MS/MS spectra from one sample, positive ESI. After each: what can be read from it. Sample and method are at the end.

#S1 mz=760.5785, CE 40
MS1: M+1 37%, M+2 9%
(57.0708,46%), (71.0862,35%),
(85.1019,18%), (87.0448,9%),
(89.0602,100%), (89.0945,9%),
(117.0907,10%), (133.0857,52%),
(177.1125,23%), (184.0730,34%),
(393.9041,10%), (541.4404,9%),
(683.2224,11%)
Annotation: Small ions: 89.0602 C4H9O2+, 71.0862 C5H11+, 57.0708 C4H9+. Often a marker: 89.0602 (polyethylene glycol unit); isomers are possible. RT = 1.6 min

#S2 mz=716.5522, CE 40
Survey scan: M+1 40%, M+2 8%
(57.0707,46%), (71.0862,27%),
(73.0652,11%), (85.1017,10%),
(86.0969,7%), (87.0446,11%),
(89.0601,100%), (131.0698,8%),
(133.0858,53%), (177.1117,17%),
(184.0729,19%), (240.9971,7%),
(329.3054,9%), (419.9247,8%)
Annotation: Peaks explained: 133.0858 C6H13O3+, 89.0601 C4H9O2+. Tentatively CCCCCCCCCCCCCCOCCOCCOCCOCCOCCOCCOCCOCCOCCOCCOCCO or a related isomer (C36H74O12, [M+NH4]+). Likely class: Organooxygen compounds. Confidence 0.55. RT = 1.7 min.
Possible structures for C36H74O12 [M+NH4]+ (probability): 0.55 CCCCCCCCCCCCCCOCCOCCOCCOCCOCCOCCOCCOCCOCCOCCOCCO; 0.45 none of these

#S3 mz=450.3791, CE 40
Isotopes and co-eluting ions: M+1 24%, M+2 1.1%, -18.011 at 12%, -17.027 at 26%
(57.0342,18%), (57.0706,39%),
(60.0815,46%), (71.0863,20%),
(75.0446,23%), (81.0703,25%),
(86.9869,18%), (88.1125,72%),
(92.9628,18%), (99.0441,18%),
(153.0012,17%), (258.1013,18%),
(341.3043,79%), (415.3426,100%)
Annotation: Losses from the precursor: H2O + NH3 to 415.3426. Peaks explained: 415.3426 C24H47O5+, 341.3043 C21H41O3+, 81.0703 C6H9+, 57.0706 C4H9+. Best ion formula, uncertain: C24H52NO6+. Confidence 0.71. RT = 2.6 min

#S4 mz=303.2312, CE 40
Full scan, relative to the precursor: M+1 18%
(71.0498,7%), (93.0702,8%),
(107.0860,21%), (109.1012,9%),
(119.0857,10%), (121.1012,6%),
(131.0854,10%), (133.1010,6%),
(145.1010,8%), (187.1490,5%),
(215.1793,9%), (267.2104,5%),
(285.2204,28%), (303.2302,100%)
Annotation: Losses from the precursor: 2 H2O to 267.2104. Small ions: 131.0854 C10H11+, 119.0857 C9H11+, 107.0860 C8H11+. RT = 1.1 min

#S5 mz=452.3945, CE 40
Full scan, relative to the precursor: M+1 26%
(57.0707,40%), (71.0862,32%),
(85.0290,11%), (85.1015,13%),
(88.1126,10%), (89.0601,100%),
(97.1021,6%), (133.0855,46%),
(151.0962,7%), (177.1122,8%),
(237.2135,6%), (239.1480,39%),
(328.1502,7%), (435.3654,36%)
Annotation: Tentatively CCCCCCCCCCCCCCOCCOCCOCCOCCOCCO or a related isomer (C24H50O6, [M+NH4]+). Likely class: Organooxygen compounds. Confidence 0.54. RT = 1.9 min.
Possible structures for C24H50O6 [M+NH4]+ (probability): 0.54 CCCCCCCCCCCCCCOCCOCCOCCOCCOCCO; 0.46 none of these

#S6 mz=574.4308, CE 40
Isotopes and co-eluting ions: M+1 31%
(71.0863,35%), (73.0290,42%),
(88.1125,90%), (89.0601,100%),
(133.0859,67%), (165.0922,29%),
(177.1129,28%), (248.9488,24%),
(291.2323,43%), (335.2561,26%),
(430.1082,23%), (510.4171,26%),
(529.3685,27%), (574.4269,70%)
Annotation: Losses from the precursor: CH2O2 + H2O to 510.4171. Candidate ion formulas, none certain: C31H60NO8+, score 0.69. Under C31H60NO8+: fragment formulas: 510.4171 C30H56NO5+, 291.2323 C19H31O2+, 165.0922 C10H13O2+, 73.0290 C3H5O2+, 71.0863 C5H11+. RT = 1.1 min

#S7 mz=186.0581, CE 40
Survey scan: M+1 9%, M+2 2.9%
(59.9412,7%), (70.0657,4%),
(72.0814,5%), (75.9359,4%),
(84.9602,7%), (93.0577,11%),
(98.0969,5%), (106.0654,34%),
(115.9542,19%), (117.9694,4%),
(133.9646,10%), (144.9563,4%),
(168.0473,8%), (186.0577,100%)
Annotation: Losses from the precursor: H2O to 168.0473. Best ion formula, uncertain: C8H12NO2S+. This spectrum alone may not be enough to confirm it. Confidence 0.74. RT = 1.6 min

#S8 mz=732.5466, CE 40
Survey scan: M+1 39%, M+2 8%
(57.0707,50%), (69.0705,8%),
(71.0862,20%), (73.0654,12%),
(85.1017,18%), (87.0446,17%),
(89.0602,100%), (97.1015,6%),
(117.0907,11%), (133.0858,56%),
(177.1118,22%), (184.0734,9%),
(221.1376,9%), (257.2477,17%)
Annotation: Main product ions: 177.1118 C8H17O4+, 133.0858 C6H13O3+, 89.0602 C4H9O2+, 85.1017 C6H13+, 71.0862 C5H11+, 57.0707 C4H9+. Tentatively CCCCCCCCCCCCOCCOCCOCCOCCOCCOCCOCCOCCOCCOCCOCCOCCO or a related isomer (C36H74O13, [M+NH4]+). Likely class: Organooxygen compounds. Confidence 0.51. RT = 1.2 min.
Possible structures for C36H74O13 [M+NH4]+ (probability): 0.51 CCCCCCCCCCCCOCCOCCOCCOCCOCCOCCOCCOCCOCCOCCOCCOCCO; 0.49 none of these

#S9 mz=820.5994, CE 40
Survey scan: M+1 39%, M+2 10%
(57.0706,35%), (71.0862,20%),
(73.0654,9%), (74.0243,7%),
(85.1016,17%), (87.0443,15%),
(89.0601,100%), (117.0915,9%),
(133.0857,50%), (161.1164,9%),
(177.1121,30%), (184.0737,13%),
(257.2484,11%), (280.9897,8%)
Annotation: Fragment formulas: 177.1121 C8H17O4+, 133.0857 C6H13O3+, 89.0601 C4H9O2+, 57.0706 C4H9+. Ion C40H86NO15+, likely [M+NH4]+ of C40H82O15; structure open. Confidence 0.86. RT = 1.2 min.
Possible structures for C40H82O15 [M+NH4]+ (probability): 0.30 CCCCCCCCCCCCOCCOCCOCCOCCOCCOCCOCCOCCOCCOCCOCCOCCOCCOCCO; 0.70 none of these

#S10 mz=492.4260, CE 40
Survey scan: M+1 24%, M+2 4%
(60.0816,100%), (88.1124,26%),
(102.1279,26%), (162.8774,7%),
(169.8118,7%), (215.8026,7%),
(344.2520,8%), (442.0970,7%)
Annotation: Small ions: 102.1279 C6H16N+, 88.1124 C5H14N+, 60.0816 C3H10N+. Candidate ion formulas, none certain: C27H58NO6+, score 0.47. RT = 2.6 min

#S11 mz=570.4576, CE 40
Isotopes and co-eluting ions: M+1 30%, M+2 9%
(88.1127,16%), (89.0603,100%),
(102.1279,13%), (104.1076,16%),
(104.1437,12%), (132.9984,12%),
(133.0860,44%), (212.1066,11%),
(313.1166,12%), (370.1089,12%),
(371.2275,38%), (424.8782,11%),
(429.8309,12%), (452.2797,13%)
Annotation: Tentatively CCCCCCCCCCCCCOCCOCCOCCOCCOCCOCCOCCOCCO or a related isomer (C29H60O9, [M+NH4]+). Likely class: Organooxygen compounds. A better scan would help confirm this. Confidence 0.52. RT = 1.4 min.
Possible structures for C29H60O9 [M+NH4]+ (probability): 0.37 CCCCCCCCCCCCCOCCOCCOCCOCCOCCOCCOCCOCCO; 0.09 CC(C)CCCCCCCCCCOCCOCCOCCOCCOCCOCCOCCOCCO; 0.54 none of these

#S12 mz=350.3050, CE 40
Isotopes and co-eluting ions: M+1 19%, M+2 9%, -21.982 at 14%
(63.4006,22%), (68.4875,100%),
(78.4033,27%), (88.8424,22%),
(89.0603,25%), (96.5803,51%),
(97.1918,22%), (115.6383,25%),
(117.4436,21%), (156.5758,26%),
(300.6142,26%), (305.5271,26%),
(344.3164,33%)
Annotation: Best ion formula, uncertain: C22H40NO2+. A better scan would help confirm this. Some main peaks are unassigned, so the spectrum may be mixed. RT = 1.2 min

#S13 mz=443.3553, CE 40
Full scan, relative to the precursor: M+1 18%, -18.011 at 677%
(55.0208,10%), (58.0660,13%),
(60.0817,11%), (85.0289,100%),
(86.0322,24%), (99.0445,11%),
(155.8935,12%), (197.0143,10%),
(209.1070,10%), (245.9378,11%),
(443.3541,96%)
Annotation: Likely the lipid CAR 18:1;O (C25H47NO5, [M+H]+). What was isolated is the M+1 isotope of that ion. Confidence 0.86. RT = 1.1 min

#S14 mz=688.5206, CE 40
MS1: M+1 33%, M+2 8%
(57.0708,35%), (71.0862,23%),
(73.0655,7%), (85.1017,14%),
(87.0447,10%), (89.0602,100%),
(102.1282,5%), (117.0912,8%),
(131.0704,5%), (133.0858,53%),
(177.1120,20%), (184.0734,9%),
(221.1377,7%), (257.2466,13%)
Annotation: Assigned ions: 177.1120 C8H17O4+, 133.0858 C6H13O3+, 89.0602 C4H9O2+, 85.1017 C6H13+, 71.0862 C5H11+, 57.0708 C4H9+. Tentatively CCCCCCCCCCCCOCCOCCOCCOCCOCCOCCOCCOCCOCCOCCOCCO or a related isomer (C34H70O12, [M+NH4]+). Confidence 0.56. RT = 1.2 min.
Possible structures for C34H70O12 [M+NH4]+ (probability): 0.56 CCCCCCCCCCCCOCCOCCOCCOCCOCCOCCOCCOCCOCCOCCOCCO; 0.44 none of these

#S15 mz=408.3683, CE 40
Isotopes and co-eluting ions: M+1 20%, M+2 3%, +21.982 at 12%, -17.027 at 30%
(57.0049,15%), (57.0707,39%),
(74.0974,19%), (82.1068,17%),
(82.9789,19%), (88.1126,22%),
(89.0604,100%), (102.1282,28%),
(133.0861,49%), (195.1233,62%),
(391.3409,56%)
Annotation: Assigned ions: 391.3409 C22H47O5+, 195.1233 C8H19O5+, 57.0707 C4H9+. Best ion formula, uncertain: C22H50NO5+. Confidence 0.72. RT = 2.0 min

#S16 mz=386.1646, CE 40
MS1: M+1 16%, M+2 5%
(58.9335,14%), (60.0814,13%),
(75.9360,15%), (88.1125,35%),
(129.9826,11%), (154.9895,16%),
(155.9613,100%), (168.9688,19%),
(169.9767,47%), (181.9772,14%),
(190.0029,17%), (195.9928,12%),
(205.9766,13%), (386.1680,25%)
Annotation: Small ions: 88.1125 C5H14N+, 60.0814 C3H10N+. RT = 1.9 min

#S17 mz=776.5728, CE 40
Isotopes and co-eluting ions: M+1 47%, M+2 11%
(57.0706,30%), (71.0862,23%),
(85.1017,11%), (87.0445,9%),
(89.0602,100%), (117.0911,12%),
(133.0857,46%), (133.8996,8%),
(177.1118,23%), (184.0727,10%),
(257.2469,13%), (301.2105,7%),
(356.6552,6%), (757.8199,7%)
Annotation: Fragment formulas: 133.0857 C6H13O3+, 89.0602 C4H9O2+. Ion C38H82NO14+, likely [M+NH4]+ of C38H78O14; structure open. Confidence 0.90. RT = 1.2 min.
Possible structures for C38H78O14 [M+NH4]+ (probability): 0.47 CCCCCCCCCCCCOCCOCCOCCOCCOCCOCCOCCOCCOCCOCCOCCOCCOCCO; 0.53 none of these

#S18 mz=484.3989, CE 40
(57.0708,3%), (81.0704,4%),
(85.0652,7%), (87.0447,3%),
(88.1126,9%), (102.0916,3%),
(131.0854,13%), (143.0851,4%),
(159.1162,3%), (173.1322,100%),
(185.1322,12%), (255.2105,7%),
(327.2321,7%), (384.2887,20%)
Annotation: Candidate ion formulas, none certain: C28H54NO5+, score 0.90. If right, neutral C28H53NO5, [M+H]+. Under C28H54NO5+: fragment formulas: 255.2105 C19H27+, 185.1322 C14H17+, 173.1322 C13H17+, 131.0854 C10H11+, 88.1126 C5H14N+, 85.0652 C5H9O+. The spectrum may be mixed. RT = 1.2 min

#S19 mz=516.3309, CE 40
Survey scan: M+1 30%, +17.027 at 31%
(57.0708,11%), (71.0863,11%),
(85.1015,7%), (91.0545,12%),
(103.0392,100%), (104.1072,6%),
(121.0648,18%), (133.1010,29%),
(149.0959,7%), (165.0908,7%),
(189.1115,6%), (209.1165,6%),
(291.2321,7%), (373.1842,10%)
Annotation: Candidate ion formulas, none certain: C30H46NO6+, score 0.64. Under C30H46NO6+: fragment formulas: 133.1010 C10H13+, 121.0648 C8H9O+, 103.0392 C4H7O3+. RT = 1.3 min

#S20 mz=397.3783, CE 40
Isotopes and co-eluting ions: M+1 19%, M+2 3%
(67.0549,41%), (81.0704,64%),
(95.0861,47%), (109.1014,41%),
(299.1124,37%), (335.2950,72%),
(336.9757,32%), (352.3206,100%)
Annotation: Losses from the precursor: C2H7N to 352.3206. Fragment formulas: 352.3206 C22H42NO2+, 81.0704 C6H9+. Best ion formula, uncertain: C24H49N2O2+. Confidence 0.66. RT = 1.4 min

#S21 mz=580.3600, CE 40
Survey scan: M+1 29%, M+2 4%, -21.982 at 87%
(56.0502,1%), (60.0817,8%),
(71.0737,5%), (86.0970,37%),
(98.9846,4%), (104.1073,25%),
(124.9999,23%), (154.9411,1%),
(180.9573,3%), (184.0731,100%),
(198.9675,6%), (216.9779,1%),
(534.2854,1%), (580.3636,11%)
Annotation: Main product ions: 184.0731 C5H15NO4P+, 86.0970 C5H12N+. Ion C28H55NO9P+, likely [M+H]+ of C28H54NO9P; structure open. Likely class: Glycerophospholipids. Confidence 0.93. RT = 1.3 min

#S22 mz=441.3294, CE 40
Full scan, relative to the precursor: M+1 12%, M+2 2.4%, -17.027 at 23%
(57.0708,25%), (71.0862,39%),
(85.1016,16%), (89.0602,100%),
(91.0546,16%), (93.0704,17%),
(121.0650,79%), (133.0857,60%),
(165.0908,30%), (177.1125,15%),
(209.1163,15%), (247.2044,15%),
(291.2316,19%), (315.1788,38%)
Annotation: Small ions: 89.0602 C4H9O2+, 71.0862 C5H11+, 57.0708 C4H9+. Often a marker: 89.0602 (polyethylene glycol unit); isomers are possible. RT = 1.2 min

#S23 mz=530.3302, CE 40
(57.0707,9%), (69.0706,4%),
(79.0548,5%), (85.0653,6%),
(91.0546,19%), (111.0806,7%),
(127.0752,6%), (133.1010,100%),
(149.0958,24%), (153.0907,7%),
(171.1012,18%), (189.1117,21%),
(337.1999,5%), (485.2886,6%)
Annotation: Small ions: 133.1010 C10H13+, 91.0546 C7H7+, 57.0707 C4H9+. Often a marker: 91.0546 (benzyl or tropylium); isomers are possible. Candidate ion formulas, none certain: C27H48NO9+, score 0.29; C31H48NO4S+, score 0.10. The spectrum may be mixed. RT = 1.3 min

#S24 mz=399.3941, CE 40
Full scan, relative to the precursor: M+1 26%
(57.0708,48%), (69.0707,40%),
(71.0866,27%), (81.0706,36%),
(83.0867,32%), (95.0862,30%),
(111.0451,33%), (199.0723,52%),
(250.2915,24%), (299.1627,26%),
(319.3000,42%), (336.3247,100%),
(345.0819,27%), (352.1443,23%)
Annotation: Small ions: 81.0706 C6H9+, 69.0707 C5H9+, 57.0708 C4H9+. RT = 1.4 min

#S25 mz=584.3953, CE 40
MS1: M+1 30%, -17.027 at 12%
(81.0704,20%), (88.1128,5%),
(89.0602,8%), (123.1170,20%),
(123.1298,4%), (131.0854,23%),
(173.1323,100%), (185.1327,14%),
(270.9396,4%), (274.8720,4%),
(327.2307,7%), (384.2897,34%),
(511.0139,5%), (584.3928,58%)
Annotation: Candidate ion formulas, none certain: C35H54NO6+, score 0.65. Under C35H54NO6+: assigned ions: 384.2897 C25H38NO2+, 185.1327 C14H17+, 173.1323 C13H17+, 131.0854 C10H11+, 123.1170 C9H15+, 81.0704 C6H9+. RT = 2.1 min

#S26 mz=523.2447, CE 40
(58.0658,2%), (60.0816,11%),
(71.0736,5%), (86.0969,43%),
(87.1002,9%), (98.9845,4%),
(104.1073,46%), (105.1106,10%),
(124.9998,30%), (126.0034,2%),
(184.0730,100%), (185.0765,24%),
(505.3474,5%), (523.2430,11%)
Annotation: Small ions: 104.1073 C5H14NO+, 86.0969 C5H12N+, 60.0816 C3H10N+. Often a marker: 104.1073 (choline); isomers are possible. The spectrum may be mixed. RT = 1.3 min

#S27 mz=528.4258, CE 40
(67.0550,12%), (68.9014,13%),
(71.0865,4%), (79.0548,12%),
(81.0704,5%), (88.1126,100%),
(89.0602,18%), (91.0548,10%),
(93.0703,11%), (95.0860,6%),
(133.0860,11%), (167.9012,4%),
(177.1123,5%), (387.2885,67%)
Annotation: Candidate ion formulas, none certain: C30H58NO6+, score 0.75. Under C30H58NO6+: fragment formulas: 95.0860 C7H11+, 93.0703 C7H9+, 91.0548 C7H7+, 88.1126 C5H14N+, 79.0548 C6H7+, 67.0550 C5H7+. The spectrum may be mixed. RT = 1.2 min

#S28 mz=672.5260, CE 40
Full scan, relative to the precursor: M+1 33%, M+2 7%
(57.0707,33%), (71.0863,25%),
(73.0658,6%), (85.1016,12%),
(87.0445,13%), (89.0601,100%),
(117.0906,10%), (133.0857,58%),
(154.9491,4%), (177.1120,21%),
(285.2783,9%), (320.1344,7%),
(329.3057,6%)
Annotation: Assigned ions: 133.0857 C6H13O3+, 89.0601 C4H9O2+, 71.0863 C5H11+, 57.0707 C4H9+. Tentatively CCCCCCCCCCCCCCOCCOCCOCCOCCOCCOCCOCCOCCOCCOCCO or a related isomer (C34H70O11, [M+NH4]+). Confidence 0.60. RT = 1.7 min.
Possible structures for C34H70O11 [M+NH4]+ (probability): 0.60 CCCCCCCCCCCCCCOCCOCCOCCOCCOCCOCCOCCOCCOCCOCCO; 0.40 none of these

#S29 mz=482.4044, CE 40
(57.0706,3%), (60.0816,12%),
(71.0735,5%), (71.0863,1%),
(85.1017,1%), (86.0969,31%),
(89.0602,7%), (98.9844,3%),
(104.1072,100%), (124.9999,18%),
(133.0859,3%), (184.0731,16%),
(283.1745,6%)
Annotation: Best ion formula, uncertain: C25H56NO7+. Confidence 0.75. The spectrum may be mixed. RT = 1.5 min

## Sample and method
Organism: Mus musculus
Mass spectrometer: Thermo Q Exactive Plus Orbitrap
Treatment: sham surgery (control)
Time: 2 weeks post-surgery
Genotype: Fgf21 floxed control (wild type)
Method: positive ion mode, reversed phase C18
Material: heart
Project: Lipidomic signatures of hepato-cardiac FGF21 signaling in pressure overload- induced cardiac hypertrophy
